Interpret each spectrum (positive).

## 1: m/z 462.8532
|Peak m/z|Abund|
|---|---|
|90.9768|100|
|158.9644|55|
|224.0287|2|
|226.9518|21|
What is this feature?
Likely salt cluster ion: C4H8O10Cl2Na6K+. Retention 7.4 min.

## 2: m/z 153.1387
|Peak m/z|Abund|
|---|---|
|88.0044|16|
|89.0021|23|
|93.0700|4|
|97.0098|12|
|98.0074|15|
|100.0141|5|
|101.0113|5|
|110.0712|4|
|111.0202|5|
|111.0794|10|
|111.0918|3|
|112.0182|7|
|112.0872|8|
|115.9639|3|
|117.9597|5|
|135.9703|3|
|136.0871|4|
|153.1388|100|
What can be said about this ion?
Tentative composition C9H17N2+. This ion alone may not settle the call. Retention 7.2 min.

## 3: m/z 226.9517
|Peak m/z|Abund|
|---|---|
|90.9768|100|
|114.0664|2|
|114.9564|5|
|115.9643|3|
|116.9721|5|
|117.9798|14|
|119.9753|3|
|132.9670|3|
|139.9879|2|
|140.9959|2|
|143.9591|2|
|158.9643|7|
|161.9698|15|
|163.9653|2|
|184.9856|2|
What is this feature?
Reads as inorganic or metal-containing ion. Retention 7.3 min.

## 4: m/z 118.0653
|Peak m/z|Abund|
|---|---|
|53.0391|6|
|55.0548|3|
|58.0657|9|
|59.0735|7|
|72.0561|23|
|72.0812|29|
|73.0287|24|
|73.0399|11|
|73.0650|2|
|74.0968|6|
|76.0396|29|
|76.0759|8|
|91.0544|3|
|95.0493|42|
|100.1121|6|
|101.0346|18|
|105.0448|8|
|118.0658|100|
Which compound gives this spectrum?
The ion is C8H8N+. This scan alone may not settle the call. Retention 7.3 min.

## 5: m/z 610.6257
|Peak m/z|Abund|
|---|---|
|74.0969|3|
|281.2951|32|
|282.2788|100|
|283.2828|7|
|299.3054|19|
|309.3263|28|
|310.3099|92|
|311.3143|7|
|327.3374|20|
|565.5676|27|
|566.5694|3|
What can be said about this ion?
Tentative composition C38H80N3O2+. This ion alone may not settle the call. Retention 7.2 min.

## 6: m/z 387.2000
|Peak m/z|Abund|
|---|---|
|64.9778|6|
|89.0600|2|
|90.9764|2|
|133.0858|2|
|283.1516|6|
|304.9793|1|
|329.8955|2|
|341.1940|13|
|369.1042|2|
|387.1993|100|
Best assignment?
C17H32NaO8+; most likely C17H32O8 as [M+Na]+. No structure assigned. This ion alone may not settle the call. Retention 7.3 min.

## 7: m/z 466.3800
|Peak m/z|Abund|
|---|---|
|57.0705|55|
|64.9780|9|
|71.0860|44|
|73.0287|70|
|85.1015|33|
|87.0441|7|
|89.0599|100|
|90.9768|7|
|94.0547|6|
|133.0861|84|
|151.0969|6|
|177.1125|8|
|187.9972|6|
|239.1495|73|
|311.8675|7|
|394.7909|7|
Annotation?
Fragments with one fitting formula: 89.0599 C4H9O2+, 73.0287 C3H5O2+, 57.0705 C4H9+. Possible markers: 89.0599 (polyethylene glycol unit). Retention 7.3 min.

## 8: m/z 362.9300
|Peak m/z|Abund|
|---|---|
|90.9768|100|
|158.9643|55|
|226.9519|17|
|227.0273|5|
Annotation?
Likely salt cluster ion: C2H9O10SNa6+. Retention 7.3 min.

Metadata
Species: Homo sapiens
Acquired on: Q Exactive
Run details: method: C18 positive ESI, Q Exactive; clinical group: healthy; material: urine; extract: methanol
Dataset: Amerindians UrbanizationGradient
Repository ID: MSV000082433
